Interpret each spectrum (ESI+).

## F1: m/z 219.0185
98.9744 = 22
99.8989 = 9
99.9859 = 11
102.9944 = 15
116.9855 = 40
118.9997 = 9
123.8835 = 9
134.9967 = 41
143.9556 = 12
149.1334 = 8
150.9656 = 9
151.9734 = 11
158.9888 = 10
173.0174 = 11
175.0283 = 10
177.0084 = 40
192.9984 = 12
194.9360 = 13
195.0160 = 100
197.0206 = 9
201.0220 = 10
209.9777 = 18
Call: Neutral losses: C2H2O to 177.0084, CO2 to 175.0283. Ranked ion formulas (unconfirmed): C5H7N4O4S+, score 0.09. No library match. tR 70 s.

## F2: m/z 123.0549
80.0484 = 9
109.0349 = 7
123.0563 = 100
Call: Likely Nicotinamide, NC(=O)c1cccnc1 (C6H6N2O, [M+H]+). This scan alone may not settle the call. tR 108 s.
Annotated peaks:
- m/z 123.0563 C6H7N2O+ (precursor)
- m/z 80.0484 C5H6N+ (loss of HNCO)
Candidates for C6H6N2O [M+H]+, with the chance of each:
- Nicotinamide, NC(=O)c1cccnc1 (73%)
- not listed (27%)

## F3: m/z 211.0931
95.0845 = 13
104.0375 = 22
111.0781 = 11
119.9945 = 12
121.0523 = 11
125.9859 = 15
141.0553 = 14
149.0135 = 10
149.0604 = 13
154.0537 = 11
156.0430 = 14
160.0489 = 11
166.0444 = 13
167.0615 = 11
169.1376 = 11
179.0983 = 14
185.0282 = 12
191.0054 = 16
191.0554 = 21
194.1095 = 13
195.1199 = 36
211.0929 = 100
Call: Formula: undetermined. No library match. tR 134 s.

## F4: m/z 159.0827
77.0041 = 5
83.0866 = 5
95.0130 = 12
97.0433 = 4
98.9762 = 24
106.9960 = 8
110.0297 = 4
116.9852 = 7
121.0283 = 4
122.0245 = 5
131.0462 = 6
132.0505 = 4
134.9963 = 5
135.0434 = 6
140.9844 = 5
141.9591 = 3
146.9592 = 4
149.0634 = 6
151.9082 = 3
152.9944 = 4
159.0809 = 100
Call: By mass alone: 83.0866 C6H11+. Formula: undetermined. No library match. tR 136 s.

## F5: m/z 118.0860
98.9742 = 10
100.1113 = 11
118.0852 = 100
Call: Ion formula C5H12NO2+; adduct and structure open. Possibly formed in the source. tR 140 s.

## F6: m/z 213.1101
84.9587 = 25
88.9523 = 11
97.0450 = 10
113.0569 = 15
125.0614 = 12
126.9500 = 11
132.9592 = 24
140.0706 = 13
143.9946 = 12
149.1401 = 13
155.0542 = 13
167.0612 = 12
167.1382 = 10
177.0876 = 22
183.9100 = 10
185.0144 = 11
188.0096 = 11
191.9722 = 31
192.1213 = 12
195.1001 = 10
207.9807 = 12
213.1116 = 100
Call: Neutral losses: H2O to 195.1001, 2 H2O to 177.0876. By mass alone: 149.1401 C5H17N4O+. Formula: undetermined. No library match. tR 146 s.

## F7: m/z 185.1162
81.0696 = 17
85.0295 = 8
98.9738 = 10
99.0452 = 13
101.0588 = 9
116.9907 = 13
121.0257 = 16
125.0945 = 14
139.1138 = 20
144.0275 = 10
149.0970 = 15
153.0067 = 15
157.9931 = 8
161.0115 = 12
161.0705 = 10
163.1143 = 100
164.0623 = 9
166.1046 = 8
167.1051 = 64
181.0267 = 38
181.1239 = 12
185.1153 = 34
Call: Tentative composition C10H17O3+. The call may need more than this one scan. Much of the strong signal is not assigned to this ion. tR 158 s.

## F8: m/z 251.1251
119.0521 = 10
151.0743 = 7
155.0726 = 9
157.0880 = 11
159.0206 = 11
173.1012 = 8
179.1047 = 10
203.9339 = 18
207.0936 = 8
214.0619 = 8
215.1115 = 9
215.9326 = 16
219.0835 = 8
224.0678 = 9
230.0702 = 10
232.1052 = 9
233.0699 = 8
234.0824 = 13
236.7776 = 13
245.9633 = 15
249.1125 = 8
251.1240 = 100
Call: Tentative composition C12H20NaO4+. This scan alone may not settle the call. Much of the strong signal is not assigned to this ion. tR 166 s.

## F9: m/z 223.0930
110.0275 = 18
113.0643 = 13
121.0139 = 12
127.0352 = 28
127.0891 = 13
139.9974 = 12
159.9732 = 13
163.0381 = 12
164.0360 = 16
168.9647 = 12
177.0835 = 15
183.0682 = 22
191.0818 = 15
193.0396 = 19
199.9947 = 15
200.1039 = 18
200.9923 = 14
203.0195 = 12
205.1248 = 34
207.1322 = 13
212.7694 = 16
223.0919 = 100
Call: Formula: undetermined. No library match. tR 171 s.

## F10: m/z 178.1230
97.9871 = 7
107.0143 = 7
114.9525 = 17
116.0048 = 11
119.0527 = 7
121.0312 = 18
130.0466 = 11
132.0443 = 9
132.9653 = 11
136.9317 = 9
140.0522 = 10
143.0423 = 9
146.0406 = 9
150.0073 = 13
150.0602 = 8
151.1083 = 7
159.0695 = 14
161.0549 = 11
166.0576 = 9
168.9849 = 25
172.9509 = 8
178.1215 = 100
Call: Tentative composition C11H16NO+. The call may need more than this one scan. tR 178 s.

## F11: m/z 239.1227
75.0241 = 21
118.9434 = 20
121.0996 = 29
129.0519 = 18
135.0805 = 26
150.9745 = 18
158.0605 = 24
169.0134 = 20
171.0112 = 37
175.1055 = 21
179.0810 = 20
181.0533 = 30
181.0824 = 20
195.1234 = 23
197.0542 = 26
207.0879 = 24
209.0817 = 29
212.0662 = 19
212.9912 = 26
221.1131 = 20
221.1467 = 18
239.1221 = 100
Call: Neutral losses: H2O to 221.1131, CH2O2 + H2O to 175.1055. Formula: undetermined. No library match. tR 179 s.

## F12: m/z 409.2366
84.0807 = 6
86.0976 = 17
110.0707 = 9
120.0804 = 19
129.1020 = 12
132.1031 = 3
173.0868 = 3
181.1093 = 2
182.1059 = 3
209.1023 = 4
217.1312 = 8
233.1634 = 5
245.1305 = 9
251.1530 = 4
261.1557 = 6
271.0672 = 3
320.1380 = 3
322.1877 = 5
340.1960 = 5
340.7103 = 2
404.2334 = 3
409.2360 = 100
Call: By mass alone: 132.1031 C6H14NO2+, 86.0976 C5H12N+, 84.0807 C5H10N+. Formula: undetermined. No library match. tR 186 s.

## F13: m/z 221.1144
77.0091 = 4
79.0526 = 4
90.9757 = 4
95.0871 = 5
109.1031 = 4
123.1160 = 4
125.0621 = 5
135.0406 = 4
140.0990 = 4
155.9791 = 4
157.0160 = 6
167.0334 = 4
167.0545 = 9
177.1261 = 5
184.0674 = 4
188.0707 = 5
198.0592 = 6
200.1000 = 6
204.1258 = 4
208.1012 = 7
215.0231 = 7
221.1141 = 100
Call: Neutral losses: CO2 to 177.1261. By mass alone: 95.0871 C7H11+. Formula: undetermined. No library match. tR 192 s.

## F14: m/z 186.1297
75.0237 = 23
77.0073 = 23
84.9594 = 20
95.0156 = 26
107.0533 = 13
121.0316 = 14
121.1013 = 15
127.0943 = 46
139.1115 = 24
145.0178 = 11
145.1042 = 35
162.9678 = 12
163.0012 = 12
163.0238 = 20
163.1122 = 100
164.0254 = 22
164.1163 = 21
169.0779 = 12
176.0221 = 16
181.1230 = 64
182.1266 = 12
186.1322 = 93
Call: Formula: undetermined. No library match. tR 192 s.

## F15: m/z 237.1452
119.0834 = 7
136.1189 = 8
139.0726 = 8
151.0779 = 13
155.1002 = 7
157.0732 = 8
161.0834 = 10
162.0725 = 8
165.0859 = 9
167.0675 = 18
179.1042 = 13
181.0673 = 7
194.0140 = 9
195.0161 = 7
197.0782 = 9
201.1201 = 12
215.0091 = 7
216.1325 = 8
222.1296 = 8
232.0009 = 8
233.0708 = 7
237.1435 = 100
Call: Formula: undetermined. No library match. tR 210 s.

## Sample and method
Mass spectrometer: maXis
Study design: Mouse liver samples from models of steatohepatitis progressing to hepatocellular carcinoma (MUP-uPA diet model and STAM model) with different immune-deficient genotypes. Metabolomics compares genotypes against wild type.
This injection: run type: blank
Dataset: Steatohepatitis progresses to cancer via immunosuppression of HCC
